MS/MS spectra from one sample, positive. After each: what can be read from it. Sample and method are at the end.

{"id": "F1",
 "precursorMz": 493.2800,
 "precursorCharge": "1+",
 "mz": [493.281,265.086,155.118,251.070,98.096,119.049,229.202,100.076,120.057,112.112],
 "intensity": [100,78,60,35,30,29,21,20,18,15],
 "annotation": ["C28H37N4O4+ (precursor)","C17H13O3+","C8H15N2O+","C16H11O3+","C6H12N+","C8H7O+","C11H25N4O+","C5H10NO+","C8H8O+•","C7H14N+"]}
Annotation: [M+H]+ of C28H36N4O4; a weak lead is O=C1C2c3cc(ccc3OC2c2ccc(O)cc2)C2CC(O)=NCCCN1CCCCNCCCN2 or something close to it. tR 2.8 min.
Ranked candidates for C28H36N4O4 [M+H]+: O=C1C2c3cc(ccc3OC2c2ccc(O)cc2)C2CC(O)=NCCCN1CCCCNCCCN2 (35%) | O=C1CC2NCCCNCCCCN(CCCN1)C(=O)C=Cc1ccc(O)c(c1)Oc1ccc2cc1 (12%) | O=C1CC2NCCCNCCCCN(CCCN1)C(=O)C1c3c(cccc32)OC1c1ccc(O)cc1 (11%) | O=C1CC2NCCCCNCCCN(CCCN1)C(=O)C1c3cc2ccc3OC1c1ccc(O)cc1 (6%) | not listed (36%)

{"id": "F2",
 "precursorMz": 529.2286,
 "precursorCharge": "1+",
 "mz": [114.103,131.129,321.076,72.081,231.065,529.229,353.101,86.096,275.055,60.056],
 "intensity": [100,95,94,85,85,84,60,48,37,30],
 "annotation": ["C5H12N3+","C5H15N4+","C19H13O5+","C4H10N+","C13H11O4+","C26H33N4O8+ (precursor)","","C5H12N+","C14H11O6+",""]}
Annotation: Ion formula probably C26H33N4O8+. tR 2.8 min.

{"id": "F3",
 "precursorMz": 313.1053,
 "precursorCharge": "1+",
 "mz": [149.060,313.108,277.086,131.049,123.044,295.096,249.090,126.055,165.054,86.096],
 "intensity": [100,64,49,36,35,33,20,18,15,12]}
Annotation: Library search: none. Ranked ion formulas (unconfirmed): C10H21N2O7S+ (score 0.43, explains 96%). Losses from the precursor: H2O to 295.096, 2 H2O to 277.086, CH2O2 + H2O to 249.090. Small ions: 126.055 C6H8NO2+, 86.096 C5H12N+. tR 2.8 min.

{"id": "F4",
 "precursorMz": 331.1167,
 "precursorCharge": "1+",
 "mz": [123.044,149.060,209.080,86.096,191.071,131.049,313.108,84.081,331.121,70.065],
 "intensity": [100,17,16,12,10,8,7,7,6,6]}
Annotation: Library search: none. No formula scored well. Small ions: 123.044 C7H7O2+, 86.096 C5H12N+, 84.081 C5H10N+, 70.065 C4H8N+. tR 2.8 min.

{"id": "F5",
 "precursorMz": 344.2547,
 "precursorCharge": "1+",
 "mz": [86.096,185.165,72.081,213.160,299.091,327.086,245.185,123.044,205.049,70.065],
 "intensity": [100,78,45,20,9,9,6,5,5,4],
 "annotation": ["C5H12N+","C10H21N2O+","C4H10N+","C11H21N2O2+","","","C12H25N2O3+ loss of C5H9NO","C7H7O2+","","C4H8N+"]}
Annotation: [M+H]+ of C17H33N3O4; a weak lead is Val-Leu-Ile, CCC(C)C(NC(=O)C(CC(C)C)NC(=O)C(N)C(C)C)C(=O)O or something close to it. tR 2.8 min.
Ranked candidates for C17H33N3O4 [M+H]+: Val-Ile-Ile, CCC(C)C(NC(=O)C(NC(=O)C(N)C(C)C)C(C)CC)C(=O)O (6%) | Val-Ile-Leu, CCC(C)C(NC(=O)C(N)C(C)C)C(=O)NC(CC(C)C)C(=O)O (4%) | Val-Leu-Ile, CCC(C)C(NC(=O)C(CC(C)C)NC(=O)C(N)C(C)C)C(=O)O (3%) | not listed (87%)

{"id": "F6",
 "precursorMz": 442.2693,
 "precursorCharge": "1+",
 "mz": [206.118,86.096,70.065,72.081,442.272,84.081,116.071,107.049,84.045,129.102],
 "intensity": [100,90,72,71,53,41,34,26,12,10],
 "annotation": ["C12H16NO2+","C5H12N+","C4H8N+","C4H10N+","C25H36N3O4+ (precursor)","C5H10N+","C5H10NO2+","C7H7O+","C4H6NO+","C6H13N2O+"]}
Annotation: Likely formula C25H35N3O4 ([M+H]+, ion C25H36N3O4+). tR 2.8 min.
Ranked candidates for C25H35N3O4 [M+H]+: NCCCCN(CCCNC(=O)CCc1ccc(O)cc1)C(=O)CCc1ccc(O)cc1 (in silico) (9%) | O=C(CCc1ccc(O)cc1)NCCCCNCCCNC(=O)CCc1ccc(O)cc1 (in silico) (5%) | not listed (86%)

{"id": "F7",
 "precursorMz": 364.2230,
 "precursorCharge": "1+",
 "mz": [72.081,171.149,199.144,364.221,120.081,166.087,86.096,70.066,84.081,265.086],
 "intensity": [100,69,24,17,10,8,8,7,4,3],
 "annotation": ["C4H10N+","C9H19N2O+","C10H19N2O2+","C19H30N3O4+ (precursor)","C8H10N+","C9H12NO2+","C5H12N+","C4H8N+","",""]}
Annotation: Likely Val-Val-Phe, CC(C)C(N)C(=O)NC(C(=O)NC(Cc1ccccc1)C(=O)O)C(C)C or a close isomer (C19H29N3O4, [M+H]+). tR 2.8 min.
Ranked candidates for C19H29N3O4 [M+H]+: Val-Val-Phe, CC(C)C(N)C(=O)NC(C(=O)NC(Cc1ccccc1)C(=O)O)C(C)C (76%) | not listed (24%)

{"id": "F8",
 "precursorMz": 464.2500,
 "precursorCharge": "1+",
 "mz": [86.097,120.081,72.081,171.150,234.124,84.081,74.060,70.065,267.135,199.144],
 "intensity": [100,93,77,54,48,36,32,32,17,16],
 "annotation": ["C5H12N+","C8H10N+","C4H10N+","C9H19N2O+","C12H16N3O2+","C5H10N+","C3H8NO+","C4H8N+","C13H19N2O4+","C10H19N2O2+"]}
Annotation: Likely formula C22H33N5O6 ([M+H]+, ion C22H34N5O6+). Likely class: Polypeptides. A better scan would help confirm this. tR 2.8 min.
Ranked candidates for C22H33N5O6 [M+H]+: CC(C)CC(NC(=O)C(Cc1ccccc1)NC(=O)C(N)CC(N)=O)C(=O)NC(C)C(=O)O (in silico) (10%) | CCC(C)C(NC(=O)C(Cc1ccccc1)NC(=O)C(N)CC(N)=O)C(=O)NC(C)C(=O)O (in silico) (5%) | not listed (85%)

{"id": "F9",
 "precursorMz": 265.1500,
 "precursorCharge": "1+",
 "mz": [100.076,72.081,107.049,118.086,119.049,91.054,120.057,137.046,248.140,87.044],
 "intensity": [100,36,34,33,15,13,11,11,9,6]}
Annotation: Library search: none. Ranked ion formulas (unconfirmed): C9H21N4O5+ (score 0.28, explains 83%). Small ions: 118.086 C5H12NO2+, 100.076 C5H10NO+, 72.081 C4H10N+. tR 2.8 min.

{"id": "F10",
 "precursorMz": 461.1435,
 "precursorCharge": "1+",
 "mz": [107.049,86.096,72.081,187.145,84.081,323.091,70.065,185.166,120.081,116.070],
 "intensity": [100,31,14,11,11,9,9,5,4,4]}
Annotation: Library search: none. No formula scored well. Small ions: 107.049 C7H7O+, 86.096 C5H12N+, 84.081 C5H10N+, 72.081 C4H10N+, 70.065 C4H8N+. Commonly read as 86.096 (leucine or isoleucine immonium), though other structures fit. tR 2.8 min.

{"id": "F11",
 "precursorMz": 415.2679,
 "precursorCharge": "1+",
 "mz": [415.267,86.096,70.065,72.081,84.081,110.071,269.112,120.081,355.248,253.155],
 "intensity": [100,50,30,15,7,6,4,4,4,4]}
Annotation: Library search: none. No formula scored well. Small ions: 120.081 C8H10N+, 110.071 C5H8N3+, 86.096 C5H12N+, 84.081 C5H10N+, 72.081 C4H10N+, 70.065 C4H8N+. Commonly read as 86.096 (leucine or isoleucine immonium), 70.065 (proline immonium), though other structures fit. tR 2.8 min.

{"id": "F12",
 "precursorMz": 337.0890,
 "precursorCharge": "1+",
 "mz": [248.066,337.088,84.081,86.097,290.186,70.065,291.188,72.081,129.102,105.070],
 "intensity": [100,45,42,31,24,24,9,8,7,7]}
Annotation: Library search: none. No formula scored well. Small ions: 105.070 C8H9+, 86.097 C5H12N+, 84.081 C5H10N+, 72.081 C4H10N+, 70.065 C4H8N+. Commonly read as 86.097 (leucine or isoleucine immonium), 84.081 (lysine or pipecolate immonium), 70.065 (proline immonium), though other structures fit. tR 2.9 min.

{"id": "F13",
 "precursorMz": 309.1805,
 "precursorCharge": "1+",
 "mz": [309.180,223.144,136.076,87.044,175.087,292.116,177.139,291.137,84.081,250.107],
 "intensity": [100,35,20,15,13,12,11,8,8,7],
 "annotation": ["C16H25N2O4+ (precursor)","C12H19N2O2+ loss of C4H6O2","C8H10NO+","C4H7O2+","C10H11N2O+","","C11H17N2+","","C5H10N+","C13H16NO4+ loss of C3H9N"]}
Annotation: Likely formula C16H24N2O4 ([M+H]+, ion C16H25N2O4+). A better scan would help confirm this. tR 2.9 min.
Ranked candidates for C16H24N2O4 [M+H]+: COC(=O)C(CC(C)C)NC(=O)C(N)Cc1ccc(O)cc1 (in silico) (19%) | not listed (81%)

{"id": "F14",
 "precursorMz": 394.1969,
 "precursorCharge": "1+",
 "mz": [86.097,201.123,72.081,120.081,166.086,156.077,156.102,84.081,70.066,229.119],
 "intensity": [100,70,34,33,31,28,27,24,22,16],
 "annotation": ["C5H12N+","C9H17N2O3+","C4H10N+","C8H10N+","C9H12NO2+","C6H10N3O2+","C8H14NO2+","C5H10N+","C4H8N+","C10H17N2O4+"]}
Annotation: Likely formula C19H27N3O6 ([M+H]+, ion C19H28N3O6+). tR 2.9 min.
Ranked candidates for C19H27N3O6 [M+H]+: Ile-Asp-Phe, CCC(C)C(N)C(=O)NC(CC(=O)O)C(=O)NC(Cc1ccccc1)C(=O)O (30%) | Leu-Asp-Phe, CC(C)CC(N)C(=O)NC(CC(=O)O)C(=O)NC(Cc1ccccc1)C(=O)O (12%) | not listed (58%)

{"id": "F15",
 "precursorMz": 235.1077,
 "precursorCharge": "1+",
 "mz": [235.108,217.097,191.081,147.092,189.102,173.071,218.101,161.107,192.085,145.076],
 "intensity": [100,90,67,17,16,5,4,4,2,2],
 "annotation": ["C12H15N2O3+ (precursor)","C12H13N2O2+ loss of H2O","C10H11N2O2+ loss of C2H4O","C9H11N2+ loss of C3H4O3","C11H13N2O+ loss of CH2O2","C10H9N2O+ loss of C2H6O2","","C10H13N2+ loss of C2H2O3","",""]}
Annotation: [M+H]+ of C12H14N2O3; best candidate, uncertain: 4-(2-hydroxyethyl)-6,7-dimethyl-1H-quinoxaline-2,3-dione, Cc1cc2[nH]c(=O)c(=O)n(CCO)c2cc1C. tR 2.9 min.
Ranked candidates for C12H14N2O3 [M+H]+: 4-(2-hydroxyethyl)-6,7-dimethyl-1H-quinoxaline-2,3-dione, Cc1cc2[nH]c(=O)c(=O)n(CCO)c2cc1C (56%) | not listed (44%)

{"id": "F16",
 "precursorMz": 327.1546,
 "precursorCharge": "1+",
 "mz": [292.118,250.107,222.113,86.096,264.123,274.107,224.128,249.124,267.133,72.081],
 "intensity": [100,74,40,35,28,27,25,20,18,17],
 "annotation": ["C15H18NO5+ loss of H2O + NH3","C13H16NO4+ loss of C2H7NO2","C12H16NO3+","C5H12N+","C14H18NO4+ loss of CH5NO2","C15H16NO4+ loss of 2 H2O + NH3","C12H18NO3+","C13H17N2O3+ loss of C2H6O3","C13H19N2O4+ loss of C2H4O2","C4H10N+"]}
Annotation: Ion formula probably C15H23N2O6+. tR 2.9 min.

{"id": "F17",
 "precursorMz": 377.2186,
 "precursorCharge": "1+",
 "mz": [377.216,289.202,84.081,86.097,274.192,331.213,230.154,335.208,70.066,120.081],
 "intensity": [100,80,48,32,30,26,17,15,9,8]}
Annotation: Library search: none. Ranked ion formulas (unconfirmed): C19H29N4O4+ (score 0.34, explains 90%). Losses from the precursor: C2H2O to 335.208, CH2O2 to 331.213. Small ions: 120.081 C8H10N+, 86.097 C5H12N+, 84.081 C5H10N+, 70.066 C4H8N+. Commonly read as 86.097 (leucine or isoleucine immonium), 84.081 (lysine or pipecolate immonium), though other structures fit. tR 2.9 min.

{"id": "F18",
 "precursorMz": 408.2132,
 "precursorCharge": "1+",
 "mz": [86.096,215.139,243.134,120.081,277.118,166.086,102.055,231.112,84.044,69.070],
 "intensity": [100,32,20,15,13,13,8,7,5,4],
 "annotation": ["C5H12N+","C10H19N2O3+","C11H19N2O4+","C8H10N+","C14H17N2O4+","C9H12NO2+","C4H8NO2+","C13H15N2O2+","C4H6NO+","C5H9+"]}
Annotation: [M+H]+ of C20H29N3O6; a weak lead is Ile-Glu-Phe, CCC(C)C(N)C(=O)NC(CCC(=O)O)C(=O)NC(Cc1ccccc1)C(=O)O or something close to it. tR 2.9 min.
Ranked candidates for C20H29N3O6 [M+H]+: Ile-Glu-Phe, CCC(C)C(N)C(=O)NC(CCC(=O)O)C(=O)NC(Cc1ccccc1)C(=O)O (34%) | Leu-Glu-Phe, CC(C)CC(N)C(=O)NC(CCC(=O)O)C(=O)NC(Cc1ccccc1)C(=O)O (9%) | Glu-Ile-Phe, CCC(C)C(NC(=O)C(N)CCC(=O)O)C(=O)NC(Cc1ccccc1)C(=O)O (4%) | not listed (53%)

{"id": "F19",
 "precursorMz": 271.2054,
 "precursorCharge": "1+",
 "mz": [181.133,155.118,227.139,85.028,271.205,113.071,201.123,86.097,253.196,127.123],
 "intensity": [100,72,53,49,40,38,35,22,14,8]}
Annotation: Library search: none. No formula scored well. Losses from the precursor: H2O to 253.196. tR 2.9 min.

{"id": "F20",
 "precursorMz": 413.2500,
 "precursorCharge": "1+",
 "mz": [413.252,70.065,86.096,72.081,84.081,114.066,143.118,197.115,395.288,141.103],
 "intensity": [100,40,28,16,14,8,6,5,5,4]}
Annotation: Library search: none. Ranked ion formulas (unconfirmed): C18H33N6O5+ (score 0.20, explains 83%). Small ions: 143.118 C7H15N2O+, 141.103 C7H13N2O+, 114.066 C4H8N3O+, 86.096 C5H12N+, 84.081 C5H10N+, 72.081 C4H10N+, 70.065 C4H8N+. Commonly read as 86.096 (leucine or isoleucine immonium), 84.081 (lysine or pipecolate immonium), 70.065 (proline immonium), though other structures fit. tR 2.9 min.

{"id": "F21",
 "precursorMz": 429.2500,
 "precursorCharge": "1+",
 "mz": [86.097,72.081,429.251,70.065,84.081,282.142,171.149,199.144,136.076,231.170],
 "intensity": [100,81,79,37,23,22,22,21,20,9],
 "annotation": ["C5H12N+","C4H10N+","C23H33N4O4+ (precursor)","C4H8N+","C5H10N+","","C9H19N2O+","C10H19N2O2+","C8H10NO+","C11H23N2O3+"]}
Annotation: Ion formula probably C23H33N4O4+. This ion alone may not settle the call. tR 2.9 min.

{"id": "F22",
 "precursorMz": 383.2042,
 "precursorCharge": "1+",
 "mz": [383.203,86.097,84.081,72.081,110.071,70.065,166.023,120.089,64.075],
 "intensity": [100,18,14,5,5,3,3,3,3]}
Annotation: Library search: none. No formula scored well. Small ions: 110.071 C5H8N3+, 86.097 C5H12N+, 84.081 C5H10N+, 72.081 C4H10N+, 70.065 C4H8N+. Commonly read as 110.071 (histidine immonium), 86.097 (leucine or isoleucine immonium), 84.081 (lysine or pipecolate immonium), though other structures fit. tR 2.9 min.

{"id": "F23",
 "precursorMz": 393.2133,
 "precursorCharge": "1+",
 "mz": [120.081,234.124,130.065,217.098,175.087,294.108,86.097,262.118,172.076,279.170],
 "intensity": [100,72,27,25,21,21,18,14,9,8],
 "annotation": ["C8H10N+","C12H16N3O2+","C9H8N+","C12H13N2O2+","C10H11N2O+","C13H16N3O5+ loss of C6H13N","C5H12N+","C13H16N3O3+","C11H10NO+","C15H23N2O3+"]}
Annotation: [M+H]+ of C19H28N4O5; a weak lead is Asn-Phe-Leu, CC(C)CC(NC(=O)C(Cc1ccccc1)NC(=O)C(N)CC(N)=O)C(=O)O or something close to it. Likely class: Polypeptides. tR 2.9 min.
Ranked candidates for C19H28N4O5 [M+H]+: Asn-Phe-Leu, CC(C)CC(NC(=O)C(Cc1ccccc1)NC(=O)C(N)CC(N)=O)C(=O)O (32%) | Asn-Phe-Ile, CCC(C)C(NC(=O)C(Cc1ccccc1)NC(=O)C(N)CC(N)=O)C(=O)O (9%) | not listed (59%)

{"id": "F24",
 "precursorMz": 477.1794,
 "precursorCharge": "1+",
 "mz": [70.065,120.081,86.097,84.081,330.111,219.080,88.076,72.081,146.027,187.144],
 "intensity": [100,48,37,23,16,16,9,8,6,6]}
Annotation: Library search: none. Ranked ion formulas (unconfirmed): C22H29N4O6S+ (score 0.20, explains 88%). Small ions: 120.081 C8H10N+, 88.076 C4H10NO+, 86.097 C5H12N+, 84.081 C5H10N+, 72.081 C4H10N+, 70.065 C4H8N+. Commonly read as 120.081 (phenylalanine immonium), 86.097 (leucine or isoleucine immonium), 84.081 (lysine or pipecolate immonium), though other structures fit. tR 3.0 min.

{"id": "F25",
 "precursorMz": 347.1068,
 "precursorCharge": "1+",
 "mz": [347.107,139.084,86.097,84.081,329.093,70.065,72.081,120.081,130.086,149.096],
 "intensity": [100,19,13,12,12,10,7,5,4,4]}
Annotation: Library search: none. Ranked ion formulas (unconfirmed): C11H20N2NaO9+ (score 0.50, explains 82%). The first would be C11H20N2O9 as [M+Na]+. Assuming C11H20N2NaO9+: assigned ions: 149.096 C10H13O+, 139.084 C5H12N2NaO+, 130.086 C6H12NO2+, 120.081 C8H10N+, 86.097 C5H12N+, 84.081 C5H10N+, 72.081 C4H10N+, 70.065 C4H8N+. tR 3.0 min.

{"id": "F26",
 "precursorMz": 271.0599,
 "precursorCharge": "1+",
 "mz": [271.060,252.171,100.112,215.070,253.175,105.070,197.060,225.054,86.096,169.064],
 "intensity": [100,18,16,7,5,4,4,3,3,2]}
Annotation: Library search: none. No formula scored well. Losses from the precursor: CH2O2 to 225.054, C2H2O3 to 197.060. Small ions: 86.096 C5H12N+. Commonly read as 86.096 (leucine or isoleucine immonium), though other structures fit. tR 3.0 min.

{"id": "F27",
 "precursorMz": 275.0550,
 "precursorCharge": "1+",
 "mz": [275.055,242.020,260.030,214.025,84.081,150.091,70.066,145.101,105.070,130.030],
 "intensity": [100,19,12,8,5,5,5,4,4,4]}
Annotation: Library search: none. No formula scored well. Small ions: 105.070 C8H9+, 84.081 C5H10N+, 70.066 C4H8N+. Commonly read as 84.081 (lysine or pipecolate immonium), 70.066 (proline immonium), though other structures fit. tR 3.0 min.

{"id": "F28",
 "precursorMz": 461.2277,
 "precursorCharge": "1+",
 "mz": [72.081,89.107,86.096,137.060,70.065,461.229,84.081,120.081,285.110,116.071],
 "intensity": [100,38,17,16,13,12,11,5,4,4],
 "annotation": ["C4H10N+","C4H13N2+","C5H12N+","C8H9O2+","C4H8N+","C24H33N2O7+ (precursor)","C5H10N+","C8H10N+","","C5H10NO2+"]}
Annotation: Ion formula probably C24H33N2O7+. This ion alone may not settle the call. tR 3.0 min.

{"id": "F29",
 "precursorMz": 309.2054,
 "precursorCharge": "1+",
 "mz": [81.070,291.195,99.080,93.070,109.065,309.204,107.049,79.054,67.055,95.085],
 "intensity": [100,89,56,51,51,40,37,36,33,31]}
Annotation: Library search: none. No formula scored well. Losses from the precursor: H2O to 291.195. Small ions: 109.065 C7H9O+, 107.049 C7H7O+, 95.085 C7H11+, 93.070 C7H9+, 81.070 C6H9+, 79.054 C6H7+, 67.055 C5H7+. tR 3.1 min.

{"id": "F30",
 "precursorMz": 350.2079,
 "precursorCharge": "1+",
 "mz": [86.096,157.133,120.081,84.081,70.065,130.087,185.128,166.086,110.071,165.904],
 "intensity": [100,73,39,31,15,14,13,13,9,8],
 "annotation": ["C5H12N+","C8H17N2O+","C8H10N+","C5H10N+","C4H8N+","C6H12NO2+","C9H17N2O2+","C9H12NO2+","C5H8N3+",""]}
Annotation: Likely formula C18H27N3O4 ([M+H]+, ion C18H28N3O4+). tR 3.1 min.
Ranked candidates for C18H27N3O4 [M+H]+: Ala-Ile-Phe, CCC(C)C(NC(=O)C(C)N)C(=O)NC(Cc1ccccc1)C(=O)O (8%) | Leu-Ala-Phe, CC(C)CC(N)C(=O)NC(C)C(=O)NC(Cc1ccccc1)C(=O)O (5%) | not listed (87%)

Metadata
Organism or sample type: Mus musculus
MS platform: Q Exactive
Sample metadata: strain: C57BL/6N; setting: normal light:dark cycle; social defeat: SHC; time: day 48; method: C18 reverse phase, positive mode, Q Exactive; treatment: heat-killed Mycobacterium vaccae immunization (vs vehicle); material: feces; latitude and longitude as deposited: 40.10 N, 107.25 W
Study: ONR Primary - Stool
Keywords: GNPS, stool, sleep, metabolomics
MassIVE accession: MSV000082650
